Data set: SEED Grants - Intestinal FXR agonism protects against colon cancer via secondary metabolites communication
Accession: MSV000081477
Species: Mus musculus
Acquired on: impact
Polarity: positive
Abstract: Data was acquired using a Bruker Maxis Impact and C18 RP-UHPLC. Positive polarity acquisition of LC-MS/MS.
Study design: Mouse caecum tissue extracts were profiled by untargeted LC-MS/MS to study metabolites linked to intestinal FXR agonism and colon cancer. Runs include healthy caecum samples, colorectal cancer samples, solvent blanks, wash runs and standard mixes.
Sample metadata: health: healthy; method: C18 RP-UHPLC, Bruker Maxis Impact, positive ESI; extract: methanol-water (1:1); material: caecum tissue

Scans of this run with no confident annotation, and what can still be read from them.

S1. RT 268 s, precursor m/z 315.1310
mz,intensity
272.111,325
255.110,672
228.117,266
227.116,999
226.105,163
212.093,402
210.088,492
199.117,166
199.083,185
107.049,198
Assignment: C17H19N2O4+; most likely C17H18N2O4 as [M+H]+. No structure assigned. Confidence 0.89.
Fragment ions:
- 107.049 = C7H7O+
- 226.105 = C11H16NO4+ (loss of C6H3N)
- 227.116 = C14H15N2O+ (loss of C3H4O3)
- 255.110 = C15H15N2O2+ (loss of C2H4O2)

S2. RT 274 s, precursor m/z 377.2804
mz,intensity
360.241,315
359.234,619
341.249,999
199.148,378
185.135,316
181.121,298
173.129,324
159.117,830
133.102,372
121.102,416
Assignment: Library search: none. No formula scored well. By mass alone: 121.102 C9H13+.

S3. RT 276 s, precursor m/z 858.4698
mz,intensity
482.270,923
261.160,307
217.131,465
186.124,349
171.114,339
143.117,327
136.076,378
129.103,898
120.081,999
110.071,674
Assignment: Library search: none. No formula scored well.
